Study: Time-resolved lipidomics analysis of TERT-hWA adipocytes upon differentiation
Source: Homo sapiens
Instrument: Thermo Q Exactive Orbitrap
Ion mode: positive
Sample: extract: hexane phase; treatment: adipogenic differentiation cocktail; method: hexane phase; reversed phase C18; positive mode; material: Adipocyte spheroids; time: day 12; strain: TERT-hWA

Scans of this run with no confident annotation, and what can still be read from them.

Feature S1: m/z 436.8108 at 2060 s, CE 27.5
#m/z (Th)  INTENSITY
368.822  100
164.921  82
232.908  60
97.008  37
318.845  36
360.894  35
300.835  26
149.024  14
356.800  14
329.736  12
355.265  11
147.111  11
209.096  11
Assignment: Reads as inorganic or metal-containing ion. The spectrum may be mixed.

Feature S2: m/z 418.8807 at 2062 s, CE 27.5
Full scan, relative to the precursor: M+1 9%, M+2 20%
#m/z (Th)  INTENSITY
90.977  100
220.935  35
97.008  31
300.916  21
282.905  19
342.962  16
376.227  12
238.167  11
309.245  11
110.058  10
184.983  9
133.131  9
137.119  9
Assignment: Reads as inorganic or metal-containing ion.

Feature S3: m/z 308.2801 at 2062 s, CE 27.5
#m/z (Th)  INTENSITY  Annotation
101.060  100  C5H9O2+
151.097  82  C6H15O4+
164.921  75
89.060  65
97.006  50
71.086  43  C5H11+
57.071  24  C4H9+
166.916  23
71.948  22
302.966  19
90.977  19
133.172  18
102.901  17
68.028  16
Assignment: Ion C16H38NO4+, likely [M+NH4]+ of C16H34O4; structure open. Class: Organooxygen compounds. The spectrum may be mixed.
Ranked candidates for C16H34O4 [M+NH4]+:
2-[2-(2-decoxyethoxy)ethoxy]ethanol, CCCCCCCCCCOCCOCCOCCO: 0.21
2-[2-(2-decan-2-yloxyethoxy)ethoxy]ethanol, CCCCCCCCC(C)OCCOCCOCCO: 0.16
2-[2-[2-(3-methylnonoxy)ethoxy]ethoxy]ethanol, CCCCCCC(C)CCOCCOCCOCCO: 0.03
2-[2-(2-decan-3-yloxyethoxy)ethoxy]ethanol, CCCCCCCC(CC)OCCOCCOCCO: 0.03
something else: 0.57

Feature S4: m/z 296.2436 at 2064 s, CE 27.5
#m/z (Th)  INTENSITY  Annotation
59.050  100  C3H7O+
101.060  72  C5H9O2+
117.091  61  C6H13O2+
90.977  51
87.045  38  C4H7O2+
101.097  35  C6H13O+
97.006  33
164.921  28
166.916  19
251.186  16  C12H27O5+ loss of C2H7N
97.009  15
265.880  14
89.060  14  C4H9O2+
60.996  14
136.976  12
Assignment: Best ion formula, uncertain: C14H34NO5+. This spectrum alone may not be enough to confirm it. The spectrum may be mixed.
Ranked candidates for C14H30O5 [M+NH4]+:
1-[2-[2-[2-(2-ethoxyethoxy)ethoxy]ethoxy]ethoxy]butane, CCCCOCCOCCOCCOCCOCC: 0.35
something else: 0.65

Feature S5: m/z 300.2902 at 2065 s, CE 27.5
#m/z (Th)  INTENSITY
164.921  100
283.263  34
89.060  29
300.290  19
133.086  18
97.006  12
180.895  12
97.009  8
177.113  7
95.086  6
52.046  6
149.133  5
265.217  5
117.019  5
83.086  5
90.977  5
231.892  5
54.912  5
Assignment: Best ion formula, uncertain: C18H38NO2+. Much of the strong signal is not assigned to this ion. The spectrum may be mixed.

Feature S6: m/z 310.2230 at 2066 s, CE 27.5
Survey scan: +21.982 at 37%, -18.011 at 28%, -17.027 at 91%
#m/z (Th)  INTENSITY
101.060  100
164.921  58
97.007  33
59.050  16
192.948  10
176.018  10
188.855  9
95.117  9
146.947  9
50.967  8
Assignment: Small ions: 101.060 C5H9O2+, 59.050 C3H7O+.

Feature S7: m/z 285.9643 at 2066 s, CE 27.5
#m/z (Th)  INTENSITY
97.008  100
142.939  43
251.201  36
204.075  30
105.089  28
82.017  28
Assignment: Reads as inorganic or metal-containing ion. This scan alone may not settle the call. The spectrum may be mixed.

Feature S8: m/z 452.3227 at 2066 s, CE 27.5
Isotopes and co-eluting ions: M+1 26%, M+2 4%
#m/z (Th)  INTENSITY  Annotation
163.133  100  C8H19O3+
145.123  65  C8H17O2+
155.071  62  C8H11O3+
89.060  56  C4H9O2+
317.197  36
217.108  30  C10H17O5+
255.160  20
173.081  12  C8H13O4+
57.071  11  C4H9+
261.134  11
157.086  11  C8H13O3+
149.118  11  C7H17O3+
97.006  10
164.921  9
101.097  8  C6H13O+
107.071  8  C4H11O3+
97.009  8
201.112  5
217.781  5
280.275  5
261.847  5
90.977  5
Assignment: [M+NH4]+ of C22H42O8; best candidate, uncertain: Bis[2-(2-butoxyethoxy)ethyl] hexandioate, CCCCOCCOCCOC(=O)CCCCC(=O)OCCOCCOCCCC.
Ranked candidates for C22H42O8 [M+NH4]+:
Bis[2-(2-butoxyethoxy)ethyl] hexandioate, CCCCOCCOCCOC(=O)CCCCC(=O)OCCOCCOCCCC: 0.69
something else: 0.31

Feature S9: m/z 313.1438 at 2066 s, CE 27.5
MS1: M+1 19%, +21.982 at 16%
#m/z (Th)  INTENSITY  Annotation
91.055  100  C7H7+
149.024  30  C8H5O3+
209.081  5
159.021  4
191.071  4  C11H11O3+
97.008  4
59.050  3
164.921  3
57.071  2
215.084  2
225.784  2
97.005  2
205.825  1
166.916  1
168.103  1
167.034  1
Assignment: Likely Benzyl butyl phthalate, CCCCOC(=O)c1ccccc1C(=O)OCc1ccccc1 or a close isomer (C19H20O4, [M+H]+). Class: Benzene and substituted derivatives.
Ranked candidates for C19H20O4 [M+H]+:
Benzyl butyl phthalate, CCCCOC(=O)c1ccccc1C(=O)OCc1ccccc1: 0.83
something else: 0.17

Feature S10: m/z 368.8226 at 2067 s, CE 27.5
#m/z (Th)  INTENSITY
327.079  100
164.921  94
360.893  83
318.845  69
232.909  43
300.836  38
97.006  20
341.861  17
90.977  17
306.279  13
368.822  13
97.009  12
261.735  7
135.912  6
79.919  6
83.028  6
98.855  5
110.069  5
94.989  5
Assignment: Reads as inorganic or metal-containing ion. The spectrum may be mixed.

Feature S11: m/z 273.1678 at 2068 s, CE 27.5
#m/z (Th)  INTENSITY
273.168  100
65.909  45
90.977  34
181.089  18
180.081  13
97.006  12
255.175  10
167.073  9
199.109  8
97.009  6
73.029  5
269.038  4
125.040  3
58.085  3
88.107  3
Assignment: Composition C12H26NaO5+; not identified further. Another ion of the same compound would help confirm this. The spectrum may be mixed.

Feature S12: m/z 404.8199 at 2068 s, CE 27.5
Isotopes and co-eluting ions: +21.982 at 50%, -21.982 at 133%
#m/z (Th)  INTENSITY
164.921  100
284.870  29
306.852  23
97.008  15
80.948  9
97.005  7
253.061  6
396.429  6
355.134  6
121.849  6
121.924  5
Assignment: Reads as inorganic or metal-containing ion.

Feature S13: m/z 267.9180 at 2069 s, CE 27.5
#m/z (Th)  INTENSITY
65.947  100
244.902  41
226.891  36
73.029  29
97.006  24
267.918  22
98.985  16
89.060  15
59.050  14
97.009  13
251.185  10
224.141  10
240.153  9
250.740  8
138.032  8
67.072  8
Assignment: Reads as inorganic or metal-containing ion. This scan alone may not settle the call. The spectrum may be mixed.

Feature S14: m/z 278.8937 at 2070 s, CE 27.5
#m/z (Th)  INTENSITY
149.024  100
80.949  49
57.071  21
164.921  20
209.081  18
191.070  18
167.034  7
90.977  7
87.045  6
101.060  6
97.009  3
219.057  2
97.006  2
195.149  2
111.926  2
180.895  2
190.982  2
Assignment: Small ions: 57.071 C4H9+. The spectrum may be mixed.

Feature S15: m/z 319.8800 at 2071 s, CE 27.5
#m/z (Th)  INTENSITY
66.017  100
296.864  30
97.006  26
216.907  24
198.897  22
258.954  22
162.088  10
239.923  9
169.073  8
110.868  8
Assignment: Reads as inorganic or metal-containing ion. This scan alone may not settle the call. The spectrum may be mixed.

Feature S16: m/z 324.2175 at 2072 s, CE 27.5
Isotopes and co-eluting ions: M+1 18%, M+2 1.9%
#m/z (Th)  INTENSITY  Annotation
149.024  100  C8H5O3+
101.060  60  C5H9O2+
97.007  40
57.071  23  C4H9+
209.081  20  C11H13O4+
59.050  17  C3H7O+
266.044  15
115.076  15  C6H11O2+
315.907  15
97.979  14
177.097  13
103.081  13
72.023  13
191.805  13
79.985  12
101.097  12  C6H13O+
Assignment: Likely Dipentyl phthalate, CCCCCOC(=O)c1ccccc1C(=O)OCCCCC or a close isomer (C18H26O4, [M+NH4]+). Class: Benzene and substituted derivatives.
Ranked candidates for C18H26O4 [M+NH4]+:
Dipentyl phthalate, CCCCCOC(=O)c1ccccc1C(=O)OCCCCC: 0.31
Diisopentyl phthalate, CC(C)CCOC(=O)c1ccccc1C(=O)OCCC(C)C: 0.04
CC(C)CCCOC(=O)c1ccccc1C(=O)OCC(C)C: 0.04
something else: 0.61

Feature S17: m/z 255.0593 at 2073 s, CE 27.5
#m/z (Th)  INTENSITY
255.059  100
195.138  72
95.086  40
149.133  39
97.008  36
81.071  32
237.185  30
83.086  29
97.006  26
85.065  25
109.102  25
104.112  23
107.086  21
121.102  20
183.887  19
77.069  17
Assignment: Unknown. The spectrum may be mixed.

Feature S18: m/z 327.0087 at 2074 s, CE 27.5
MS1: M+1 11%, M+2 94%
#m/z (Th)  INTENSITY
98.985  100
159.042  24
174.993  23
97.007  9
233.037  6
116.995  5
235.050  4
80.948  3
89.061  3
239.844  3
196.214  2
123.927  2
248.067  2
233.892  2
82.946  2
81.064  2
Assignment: Best ion formula, uncertain: C9H19Cl3O4P+.

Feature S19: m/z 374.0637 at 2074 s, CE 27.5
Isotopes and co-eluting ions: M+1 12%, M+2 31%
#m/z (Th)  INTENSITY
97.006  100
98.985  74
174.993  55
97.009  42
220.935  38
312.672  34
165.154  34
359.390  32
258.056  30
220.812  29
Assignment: Reads as inorganic or metal-containing ion. This scan alone may not settle the call.

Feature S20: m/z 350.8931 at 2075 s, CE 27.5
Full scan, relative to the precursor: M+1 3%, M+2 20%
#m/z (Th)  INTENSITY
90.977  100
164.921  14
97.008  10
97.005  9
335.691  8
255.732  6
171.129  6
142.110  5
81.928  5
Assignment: Reads as inorganic or metal-containing ion.

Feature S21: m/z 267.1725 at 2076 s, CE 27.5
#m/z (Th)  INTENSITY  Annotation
98.985  100  H4O4P+
159.042  33
249.186  16
97.008  12
95.086  9  C7H11+
189.164  7
161.133  6  C12H17+
109.102  6  C8H13+
244.902  5
203.180  5
231.174  5
207.176  5
147.117  5  C11H15+
226.892  4
213.849  4
206.956  4
267.173  4  C12H28O4P+ precursor
106.975  4
66.945  4
99.891  4
139.113  4
59.050  4
Assignment: [M+H]+ of C12H27O4P; best candidate, uncertain: Tributyl phosphate, CCCCOP(=O)(OCCCC)OCCCC. Class: Organic phosphoric acids and derivatives. The spectrum may be mixed.
Ranked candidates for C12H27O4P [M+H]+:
Tributyl phosphate, CCCCOP(=O)(OCCCC)OCCCC: 0.56
Triisobutyl phosphate, CC(C)COP(=O)(OCC(C)C)OCC(C)C: 0.05
something else: 0.39

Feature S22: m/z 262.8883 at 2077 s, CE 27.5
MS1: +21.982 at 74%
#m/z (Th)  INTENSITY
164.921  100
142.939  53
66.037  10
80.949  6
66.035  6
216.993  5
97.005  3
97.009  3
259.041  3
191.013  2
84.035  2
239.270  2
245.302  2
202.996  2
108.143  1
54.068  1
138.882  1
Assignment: Reads as inorganic or metal-containing ion.
